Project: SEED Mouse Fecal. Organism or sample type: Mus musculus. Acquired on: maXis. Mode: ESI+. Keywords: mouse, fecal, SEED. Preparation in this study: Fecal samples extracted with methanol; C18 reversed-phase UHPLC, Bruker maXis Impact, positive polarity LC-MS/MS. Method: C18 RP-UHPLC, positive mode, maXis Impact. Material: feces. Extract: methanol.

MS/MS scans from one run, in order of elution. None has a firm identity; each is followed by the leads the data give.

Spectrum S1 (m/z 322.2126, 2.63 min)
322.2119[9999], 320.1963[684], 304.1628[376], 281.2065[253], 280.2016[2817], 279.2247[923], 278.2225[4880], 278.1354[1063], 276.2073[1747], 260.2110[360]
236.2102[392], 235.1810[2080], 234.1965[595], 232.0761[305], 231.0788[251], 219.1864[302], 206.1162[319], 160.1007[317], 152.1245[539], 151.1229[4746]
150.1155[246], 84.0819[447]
Best ion formula, uncertain: C17H28N3O3+. A better scan would help confirm this.
Assigned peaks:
- 151.1229 C9H15N2+
- 219.1864 C14H23N2+
- 234.1965 C14H24N3+ (C3H4O3 lost)
- 235.1810 C14H23N2O+ (C3H5NO2 lost)
- 260.2110 C16H26N3+ (CH2O3 lost)
- 276.2073 C16H26N3O+ (CH2O2 lost)
- 278.2225 C16H28N3O+ (CO2 lost)
- 280.2016 C15H26N3O2+ (C2H2O lost)
- 322.2119 C17H28N3O3+ precursor

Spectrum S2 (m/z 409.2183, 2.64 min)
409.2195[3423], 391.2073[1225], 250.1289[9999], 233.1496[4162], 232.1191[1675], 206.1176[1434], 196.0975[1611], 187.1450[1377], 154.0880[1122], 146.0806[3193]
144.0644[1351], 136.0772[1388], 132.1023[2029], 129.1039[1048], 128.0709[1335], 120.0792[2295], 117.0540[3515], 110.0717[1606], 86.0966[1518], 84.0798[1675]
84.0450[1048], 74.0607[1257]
Ion C17H33N2O9+, likely [M+H]+ of C17H32N2O9; structure open.
Assigned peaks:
- 74.0607 C3H8NO+
- 84.0450 C4H6NO+
- 84.0798 C5H10N+
- 86.0966 C5H12N+
- 117.0540 C5H9O3+
- 128.0709 C6H10NO2+
- 132.1023 C6H14NO2+
- 146.0806 C6H12NO3+
- 187.1450 C9H19N2O2+
- 196.0975 C10H14NO3+
- 206.1176 C12H16NO2+
- 232.1191 C10H18NO5+
- 233.1496 C10H21N2O4+
- 250.1289 C10H20NO6+
- 391.2073 C17H31N2O8+ (H2O lost)
- 409.2195 C17H33N2O9+ precursor

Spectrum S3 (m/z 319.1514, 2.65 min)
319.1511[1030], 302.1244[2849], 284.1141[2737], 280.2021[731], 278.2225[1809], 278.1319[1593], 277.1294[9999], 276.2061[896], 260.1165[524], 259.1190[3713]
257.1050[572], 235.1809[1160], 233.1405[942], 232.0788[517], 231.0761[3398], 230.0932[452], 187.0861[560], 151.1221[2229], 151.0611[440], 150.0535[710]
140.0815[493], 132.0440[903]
Best ion formula, uncertain: C14H19N6O3+.
Assigned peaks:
- 132.0440 C8H6NO+
- 140.0815 C6H10N3O+
- 151.0611 C6H7N4O+
- 151.1221 C9H15N2+
- 187.0861 C11H11N2O+
- 230.0932 C12H12N3O2+ (C2H7N3O lost)
- 231.0761 C12H11N2O3+ (C2H8N4 lost)
- 233.1405 C12H17N4O+ (C2H2N2O2 lost)
- 259.1190 C13H15N4O2+ (CH4N2O lost)
- 277.1294 C13H17N4O3+ (CH2N2 lost)
- 284.1141 C14H14N5O2+ (H2O + NH3 lost)
- 302.1244 C14H16N5O3+ (NH3 lost)
- 319.1511 C14H19N6O3+ precursor

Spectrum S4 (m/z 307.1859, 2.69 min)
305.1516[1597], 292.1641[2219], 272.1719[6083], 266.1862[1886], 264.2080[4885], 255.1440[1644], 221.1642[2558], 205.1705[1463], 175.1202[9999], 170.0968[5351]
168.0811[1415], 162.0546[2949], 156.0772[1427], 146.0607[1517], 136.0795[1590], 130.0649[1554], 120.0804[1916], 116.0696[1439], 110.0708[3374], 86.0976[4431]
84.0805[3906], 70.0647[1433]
Low-mass fragments fit 116.0696 C5H10NO2+, 110.0708 C5H8N3+, 84.0805 C5H10N+, 70.0647 C4H8N+. Often a marker: 110.0708 (histidine immonium), 84.0805 (lysine or pipecolate immonium); isomers are possible. Ranked ion formulas (unconfirmed): C13H27N2O6+ (56% of fragment height). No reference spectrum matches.

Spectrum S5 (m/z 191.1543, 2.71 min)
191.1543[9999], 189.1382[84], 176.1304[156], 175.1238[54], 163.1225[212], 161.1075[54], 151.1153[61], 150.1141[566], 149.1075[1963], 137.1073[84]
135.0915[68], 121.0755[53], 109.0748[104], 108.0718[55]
Ion C12H19N2+, likely [M+H]+ of C12H18N2; structure open.
Assigned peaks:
- 137.1073 C8H13N2+ (C4H6 lost)
- 149.1075 C9H13N2+ (C3H6 lost)
- 150.1141 C9H14N2+•
- 163.1225 C10H15N2+ (C2H4 lost)
- 191.1543 C12H19N2+ precursor

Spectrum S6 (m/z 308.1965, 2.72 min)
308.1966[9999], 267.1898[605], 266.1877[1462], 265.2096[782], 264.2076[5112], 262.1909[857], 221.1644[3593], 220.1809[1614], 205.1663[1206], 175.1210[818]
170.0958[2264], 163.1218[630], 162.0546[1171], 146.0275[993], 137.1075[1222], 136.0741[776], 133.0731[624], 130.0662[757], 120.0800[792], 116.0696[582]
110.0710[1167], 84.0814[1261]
Ion C16H26N3O3+, likely [M+H]+ of C16H25N3O3; structure open.
Assigned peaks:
- 84.0814 C5H10N+
- 110.0710 C5H8N3+
- 116.0696 C5H10NO2+
- 120.0800 C8H10N+
- 137.1075 C8H13N2+
- 162.0546 C9H8NO2+
- 220.1809 C13H22N3+ (C3H4O3 lost)
- 221.1644 C13H21N2O+ (C3H5NO2 lost)
- 262.1909 C15H24N3O+ (CH2O2 lost)
- 264.2076 C15H26N3O+ (CO2 lost)
- 308.1966 C16H26N3O3+ precursor

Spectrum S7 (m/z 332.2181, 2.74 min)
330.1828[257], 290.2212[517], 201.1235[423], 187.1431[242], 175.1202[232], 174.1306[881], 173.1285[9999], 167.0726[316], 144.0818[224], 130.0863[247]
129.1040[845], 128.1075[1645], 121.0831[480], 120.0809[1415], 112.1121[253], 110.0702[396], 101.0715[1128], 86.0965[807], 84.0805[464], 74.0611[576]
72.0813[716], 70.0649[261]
Ion C15H30N3O5+, likely [M+H]+ of C15H29N3O5; structure open.
Assigned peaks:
- 72.0813 C4H10N+
- 84.0805 C5H10N+
- 86.0965 C5H12N+
- 101.0715 C4H9N2O+
- 120.0809 C8H10N+
- 128.1075 C7H14NO+
- 173.1285 C8H17N2O2+
- 201.1235 C9H17N2O3+
Chance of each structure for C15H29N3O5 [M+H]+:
- 0.19 Thr-Val-Ile, CCC(C)C(NC(=O)C(NC(=O)C(N)C(C)O)C(C)C)C(=O)O
- 0.17 Thr-Val-Leu, CC(C)CC(NC(=O)C(NC(=O)C(N)C(C)O)C(C)C)C(=O)O
- 0.64 not listed

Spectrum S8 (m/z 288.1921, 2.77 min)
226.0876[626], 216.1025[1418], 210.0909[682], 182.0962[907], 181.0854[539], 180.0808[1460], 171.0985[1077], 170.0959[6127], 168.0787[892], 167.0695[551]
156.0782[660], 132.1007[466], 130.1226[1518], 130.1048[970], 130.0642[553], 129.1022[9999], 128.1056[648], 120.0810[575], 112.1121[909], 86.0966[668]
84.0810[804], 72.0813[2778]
Ion C13H26N3O4+, likely [M+H]+ of C13H25N3O4; structure open.
Assigned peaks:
- 72.0813 C4H10N+
- 84.0810 C5H10N+
- 86.0966 C5H12N+
- 112.1121 C7H14N+
- 120.0810 C8H10N+
- 129.1022 C6H13N2O+
- 130.0642 C9H8N+
- 130.1226 C7H16NO+
- 170.0959 C12H12N+

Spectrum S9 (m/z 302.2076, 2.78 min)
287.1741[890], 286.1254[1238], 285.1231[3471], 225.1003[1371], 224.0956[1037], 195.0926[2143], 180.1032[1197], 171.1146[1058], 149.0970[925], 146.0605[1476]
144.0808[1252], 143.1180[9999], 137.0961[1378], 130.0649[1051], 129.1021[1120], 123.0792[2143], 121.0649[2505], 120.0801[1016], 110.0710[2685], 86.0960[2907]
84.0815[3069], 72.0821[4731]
Ion C14H28N3O4+, likely [M+H]+ of C14H27N3O4; structure open. A better scan would help confirm this.
Assigned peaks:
- 84.0815 C5H10N+
- 86.0960 C5H12N+
- 110.0710 C5H8N3+
- 120.0801 C8H10N+
- 121.0649 C8H9O+
- 123.0792 C6H9N3+•
- 129.1021 C6H13N2O+
- 130.0649 C9H8N+
- 137.0961 C9H13O+
- 143.1180 C7H15N2O+
- 144.0808 C10H10N+
- 146.0605 C9H8NO+
- 149.0970 C10H13O+
Chance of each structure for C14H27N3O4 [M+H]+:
- 0.11 Ala-Leu-Val, CC(C)CC(NC(=O)C(C)N)C(=O)NC(C(=O)O)C(C)C
- 0.10 Ala-Ile-Val, CCC(C)C(NC(=O)C(C)N)C(=O)NC(C(=O)O)C(C)C
- 0.03 Leu-Ala-Val, CC(C)CC(N)C(=O)NC(C)C(=O)NC(C(=O)O)C(C)C
- 0.76 not listed

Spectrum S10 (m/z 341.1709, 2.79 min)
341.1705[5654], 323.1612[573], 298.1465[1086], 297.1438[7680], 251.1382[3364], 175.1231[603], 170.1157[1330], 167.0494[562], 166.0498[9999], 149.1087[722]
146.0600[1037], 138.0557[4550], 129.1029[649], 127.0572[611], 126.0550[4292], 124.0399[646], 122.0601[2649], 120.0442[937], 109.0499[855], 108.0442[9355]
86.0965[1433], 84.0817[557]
Best ion formula, uncertain: C16H25N2O6+. May be an in-source fragment.
Assigned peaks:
- 84.0817 C5H10N+
- 86.0965 C5H12N+
- 108.0442 C6H6NO+
- 120.0442 C7H6NO+
- 122.0601 C7H8NO+
- 124.0399 C6H6NO2+
- 126.0550 C6H8NO2+
- 129.1029 C6H13N2O+
- 138.0557 C7H8NO2+
- 146.0600 C9H8NO+
- 166.0498 C8H8NO3+
- 167.0494 C12H7O+
- 175.1231 C11H15N2+
- 251.1382 C13H19N2O3+ (C3H6O3 lost)
- 297.1438 C14H21N2O5+ (C2H4O lost)
- 323.1612 C16H23N2O5+ (H2O lost)
- 341.1705 C16H25N2O6+ precursor

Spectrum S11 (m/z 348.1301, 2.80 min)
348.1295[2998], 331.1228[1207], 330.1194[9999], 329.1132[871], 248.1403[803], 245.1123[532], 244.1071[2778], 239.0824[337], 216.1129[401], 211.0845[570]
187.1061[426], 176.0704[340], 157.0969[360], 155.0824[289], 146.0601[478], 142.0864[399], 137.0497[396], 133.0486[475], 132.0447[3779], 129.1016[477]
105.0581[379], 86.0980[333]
Precursor loses H2O to 330.1194. Formula: undetermined. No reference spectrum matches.

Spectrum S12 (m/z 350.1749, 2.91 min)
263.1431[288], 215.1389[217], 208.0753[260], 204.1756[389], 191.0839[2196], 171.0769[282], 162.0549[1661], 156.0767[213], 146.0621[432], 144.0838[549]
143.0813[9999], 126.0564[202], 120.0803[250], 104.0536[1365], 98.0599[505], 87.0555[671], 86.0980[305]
Ion C14H28N3O5S+, likely [M+H]+ of C14H27N3O5S; structure open.
Assigned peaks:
- 87.0555 C3H7N2O+
- 98.0599 C5H8NO+
- 104.0536 C4H10NS+
- 143.0813 C6H11N2O2+
- 162.0549 C9H8NO2+
- 191.0839 C7H15N2O2S+
Chance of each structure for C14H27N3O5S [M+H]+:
- 0.20 Ser-Met-Leu, CSCCC(NC(=O)C(N)CO)C(=O)NC(CC(C)C)C(=O)O
- 0.10 Ser-Met-Ile, CCC(C)C(NC(=O)C(CCSC)NC(=O)C(N)CO)C(=O)O
- 0.70 not listed

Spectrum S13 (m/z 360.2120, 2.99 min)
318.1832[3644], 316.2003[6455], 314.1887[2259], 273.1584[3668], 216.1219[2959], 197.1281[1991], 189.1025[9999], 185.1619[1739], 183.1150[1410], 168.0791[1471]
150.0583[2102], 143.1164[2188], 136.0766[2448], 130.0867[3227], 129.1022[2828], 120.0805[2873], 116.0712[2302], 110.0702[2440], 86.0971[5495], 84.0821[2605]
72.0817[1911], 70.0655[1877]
Ion C16H30N3O6+, likely [M+H]+ of C16H29N3O6; structure open. A better scan would help confirm this.
Assigned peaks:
- 70.0655 C4H8N+
- 72.0817 C4H10N+
- 86.0971 C5H12N+
- 110.0702 C5H8N3+
- 116.0712 C5H10NO2+
- 120.0805 C8H10N+
- 129.1022 C6H13N2O+
- 130.0867 C6H12NO2+
- 136.0766 C8H10NO+
- 189.1025 C11H13N2O+
- 197.1281 C10H17N2O2+
- 216.1219 C10H18NO4+
Chance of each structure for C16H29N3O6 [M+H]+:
- 0.12 Val-Glu-Leu, CC(C)CC(NC(=O)C(CCC(=O)O)NC(=O)C(N)C(C)C)C(=O)O
- 0.04 Val-Glu-Ile, CCC(C)C(NC(=O)C(CCC(=O)O)NC(=O)C(N)C(C)C)C(=O)O
- 0.04 Glu-Val-Leu, CC(C)CC(NC(=O)C(NC(=O)C(N)CCC(=O)O)C(C)C)C(=O)O
- 0.80 not listed

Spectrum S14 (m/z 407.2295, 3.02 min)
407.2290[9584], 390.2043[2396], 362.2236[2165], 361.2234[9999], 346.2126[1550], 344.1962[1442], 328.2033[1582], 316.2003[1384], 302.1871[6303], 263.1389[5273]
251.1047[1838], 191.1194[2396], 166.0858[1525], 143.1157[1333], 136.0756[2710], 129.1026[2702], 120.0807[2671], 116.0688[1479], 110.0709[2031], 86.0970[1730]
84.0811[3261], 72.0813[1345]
Best ion formula, uncertain: C20H31N4O5+.
Assigned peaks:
- 72.0813 C4H10N+
- 84.0811 C5H10N+
- 86.0970 C5H12N+
- 110.0709 C5H8N3+
- 120.0807 C8H10N+
- 129.1026 C6H13N2O+
- 136.0756 C8H10NO+
- 166.0858 C9H12NO2+
- 263.1389 C14H19N2O3+
- 302.1871 C17H24N3O2+
- 316.2003 C18H26N3O2+ (C2H5NO3 lost)
- 328.2033 C19H26N3O2+ (CH5NO3 lost)
- 344.1962 C19H26N3O3+ (CH5NO2 lost)
- 346.2126 C19H28N3O3+ (CH3NO2 lost)
- 361.2234 C19H29N4O3+ (CH2O2 lost)
- 390.2043 C20H28N3O5+ (NH3 lost)
- 407.2290 C20H31N4O5+ precursor

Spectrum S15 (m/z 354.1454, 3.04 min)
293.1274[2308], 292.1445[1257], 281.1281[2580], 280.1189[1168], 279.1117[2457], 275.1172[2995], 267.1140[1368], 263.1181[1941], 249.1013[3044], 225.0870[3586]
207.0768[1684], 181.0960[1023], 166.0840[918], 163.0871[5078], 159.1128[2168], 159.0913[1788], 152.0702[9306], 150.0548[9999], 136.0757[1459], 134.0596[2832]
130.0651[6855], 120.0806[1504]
Ion C19H20N3O4+, likely [M+H]+ of C19H19N3O4; structure open.
Assigned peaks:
- 120.0806 C8H10N+
- 130.0651 C9H8N+
- 134.0596 C8H8NO+
- 136.0757 C8H10NO+
- 150.0548 C8H8NO2+
- 152.0702 C8H10NO2+
- 159.0913 C10H11N2+
- 163.0871 C9H11N2O+
- 207.0768 C10H11N2O3+
- 225.0870 C10H13N2O4+
- 249.1013 C16H13N2O+
- 263.1181 C17H15N2O+ (C2H5NO3 lost)
- 267.1140 C16H15N2O2+ (C3H5NO2 lost)
- 275.1172 C18H15N2O+ (CH5NO3 lost)
- 279.1117 C17H15N2O2+ (C2H5NO2 lost)
- 280.1189 C17H16N2O2+•
- 281.1281 C17H17N2O2+ (C2H3NO2 lost)
- 292.1445 C18H18N3O+ (CH2O3 lost)
- 293.1274 C18H17N2O2+ (CH3NO2 lost)
Chance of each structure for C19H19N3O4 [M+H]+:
- 0.46 Cc1ncc(CO)c(C2NC(C(=O)O)Cc3c2[nH]c2ccccc32)c1O
- 0.09 Cc1ncc(CO)c(C=NC(Cc2c[nH]c3ccccc23)C(=O)O)c1O
- 0.03 O=C(O)C1=CC(=CC=NC(Cc2c[nH]c3ccccc23)C(=O)O)CCN1
- 0.42 not listed

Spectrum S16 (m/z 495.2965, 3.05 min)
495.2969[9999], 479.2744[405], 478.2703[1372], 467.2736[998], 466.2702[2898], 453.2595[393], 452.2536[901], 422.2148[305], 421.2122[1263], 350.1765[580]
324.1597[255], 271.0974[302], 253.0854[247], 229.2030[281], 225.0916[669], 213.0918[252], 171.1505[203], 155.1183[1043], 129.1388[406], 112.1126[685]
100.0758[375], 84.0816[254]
Ion C28H39N4O4+, likely [M+H]+ of C28H38N4O4; structure open. Class: Macrolactams.
Assigned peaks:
- 84.0816 C5H10N+
- 100.0758 C5H10NO+
- 112.1126 C7H14N+
- 129.1388 C7H17N2+
- 155.1183 C8H15N2O+
- 213.0918 C14H13O2+
- 225.0916 C15H13O2+
- 229.2030 C11H25N4O+
- 253.0854 C16H13O3+
- 324.1597 C20H22NO3+
- 350.1765 C22H24NO3+
- 421.2122 C25H29N2O4+ (C3H10N2 lost)
- 452.2536 C26H34N3O4+ (C2H5N lost)
- 466.2702 C27H36N3O4+ (CH3N lost)
- 478.2703 C28H36N3O4+ (NH3 lost)
- 495.2969 C28H39N4O4+ precursor
Chance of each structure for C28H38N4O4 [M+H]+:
- 0.17 O=C1CC2NCCCNCCCCN(CCCN1)C(=O)CCc1ccc(O)c(c1)Oc1ccc2cc1 (in silico)
- 0.83 not listed

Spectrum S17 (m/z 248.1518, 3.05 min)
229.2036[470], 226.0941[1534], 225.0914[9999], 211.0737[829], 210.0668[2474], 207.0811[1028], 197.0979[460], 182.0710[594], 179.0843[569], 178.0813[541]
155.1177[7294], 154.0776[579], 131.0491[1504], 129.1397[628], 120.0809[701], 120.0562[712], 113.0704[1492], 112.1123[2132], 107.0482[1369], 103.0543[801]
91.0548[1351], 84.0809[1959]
Low-mass fragments fit 113.0704 C5H9N2O+, 112.1123 C7H14N+, 84.0809 C5H10N+. Often a marker: 84.0809 (lysine or pipecolate immonium); isomers are possible. Formula: undetermined. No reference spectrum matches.

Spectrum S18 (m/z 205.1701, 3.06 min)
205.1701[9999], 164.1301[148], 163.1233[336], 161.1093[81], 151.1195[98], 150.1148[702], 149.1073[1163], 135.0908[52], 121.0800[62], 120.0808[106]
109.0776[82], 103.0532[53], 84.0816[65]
Ion C13H21N2+, likely [M+H]+ of C13H20N2; structure open.
Assigned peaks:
- 84.0816 C5H10N+
- 103.0532 C8H7+
- 120.0808 C8H10N+ (C5H11N lost)
- 135.0908 C8H11N2+ (C5H10 lost)
- 149.1073 C9H13N2+ (C4H8 lost)
- 150.1148 C9H14N2+•
- 163.1233 C10H15N2+ (C3H6 lost)
- 164.1301 C10H16N2+•
- 205.1701 C13H21N2+ precursor

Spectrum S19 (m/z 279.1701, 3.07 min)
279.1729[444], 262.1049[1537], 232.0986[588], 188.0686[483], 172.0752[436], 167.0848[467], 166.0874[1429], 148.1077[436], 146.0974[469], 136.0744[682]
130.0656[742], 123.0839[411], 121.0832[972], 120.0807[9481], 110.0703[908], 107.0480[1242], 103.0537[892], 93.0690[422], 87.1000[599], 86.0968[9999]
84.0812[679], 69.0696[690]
[M+H]+ of C15H22N2O3; a weak lead is H-Leu-Phe-OH, CC(C)CC(N)C(=O)NC(Cc1ccccc1)C(=O)O or something close to it.
Assigned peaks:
- 69.0696 C5H9+
- 84.0812 C5H10N+
- 86.0968 C5H12N+
- 93.0690 C7H9+
- 103.0537 C8H7+
- 120.0807 C8H10N+
- 130.0656 C9H8N+
- 167.0848 C13H11+
- 279.1729 C15H23N2O3+ precursor
Chance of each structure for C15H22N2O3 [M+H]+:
- 0.29 H-Leu-Phe-OH, CC(C)CC(N)C(=O)NC(Cc1ccccc1)C(=O)O
- 0.11 Phenylalanylisoleucine, CCC(C)C(NC(=O)C(N)Cc1ccccc1)C(=O)O
- 0.08 H-Ile-Phe, CCC(C)C(N)C(=O)NC(Cc1ccccc1)C(=O)O
- 0.03 H-Phe-Leu-OH, CC(C)CC(NC(=O)C(N)Cc1ccccc1)C(=O)O
- 0.49 not listed

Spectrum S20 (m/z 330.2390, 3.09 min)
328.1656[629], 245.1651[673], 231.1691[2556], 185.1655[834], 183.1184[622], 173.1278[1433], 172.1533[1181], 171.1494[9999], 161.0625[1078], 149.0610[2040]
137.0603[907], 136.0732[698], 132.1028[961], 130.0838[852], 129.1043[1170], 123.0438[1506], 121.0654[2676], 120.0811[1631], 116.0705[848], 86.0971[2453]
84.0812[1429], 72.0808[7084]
Ion C16H32N3O4+, likely [M+H]+ of C16H31N3O4; structure open. A better scan would help confirm this.
Assigned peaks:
- 72.0808 C4H10N+
- 84.0812 C5H10N+
- 86.0971 C5H12N+
- 116.0705 C5H10NO2+
- 120.0811 C8H10N+
- 121.0654 C8H9O+
- 132.1028 C6H14NO2+
- 137.0603 C8H9O2+
- 171.1494 C9H19N2O+
- 173.1278 C8H17N2O2+
- 185.1655 C10H21N2O+
- 231.1691 C11H23N2O3+ (C5H9NO lost)
- 245.1651 C15H21N2O+ (CH11NO3 lost)

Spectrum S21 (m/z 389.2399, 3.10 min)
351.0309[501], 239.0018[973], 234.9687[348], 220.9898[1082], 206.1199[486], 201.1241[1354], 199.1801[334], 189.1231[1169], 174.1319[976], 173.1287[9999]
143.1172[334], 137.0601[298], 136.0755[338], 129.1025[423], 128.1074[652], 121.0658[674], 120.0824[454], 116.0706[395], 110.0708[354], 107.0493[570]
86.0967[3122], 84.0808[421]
Best ion formula, uncertain: C17H33N4O6+.
Assigned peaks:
- 84.0808 C5H10N+
- 86.0967 C5H12N+
- 107.0493 C7H7O+
- 128.1074 C7H14NO+
- 129.1025 C6H13N2O+
- 173.1287 C8H17N2O2+
- 189.1231 C8H17N2O3+
- 201.1241 C9H17N2O3+

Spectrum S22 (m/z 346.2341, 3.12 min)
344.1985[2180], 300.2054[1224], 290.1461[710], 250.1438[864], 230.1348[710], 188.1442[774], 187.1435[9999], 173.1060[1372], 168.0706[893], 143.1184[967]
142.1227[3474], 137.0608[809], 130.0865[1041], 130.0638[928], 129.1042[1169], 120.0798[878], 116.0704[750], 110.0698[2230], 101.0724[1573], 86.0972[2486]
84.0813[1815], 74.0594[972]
Ion C16H32N3O5+, likely [M+H]+ of C16H31N3O5; structure open. Class: Polypeptides. A better scan would help confirm this.
Assigned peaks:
- 74.0594 C3H8NO+
- 84.0813 C5H10N+
- 86.0972 C5H12N+
- 116.0704 C5H10NO2+
- 120.0798 C8H10N+
- 130.0865 C6H12NO2+
- 142.1227 C8H16NO+
- 143.1184 C7H15N2O+
- 187.1435 C9H19N2O2+
- 250.1438 C14H20NO3+ (C2H12N2O2 lost)
Chance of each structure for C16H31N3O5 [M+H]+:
- 0.08 Thr-Ile-Leu, CCC(C)C(NC(=O)C(N)C(C)O)C(=O)NC(CC(C)C)C(=O)O
- 0.06 Thr-Ile-Ile, CCC(C)C(NC(=O)C(NC(=O)C(N)C(C)O)C(C)CC)C(=O)O
- 0.04 Thr-Leu-Ile, CCC(C)C(NC(=O)C(CC(C)C)NC(=O)C(N)C(C)O)C(=O)O
- 0.04 Thr-Leu-Leu, CC(C)CC(NC(=O)C(CC(C)C)NC(=O)C(N)C(C)O)C(=O)O
- 0.78 not listed
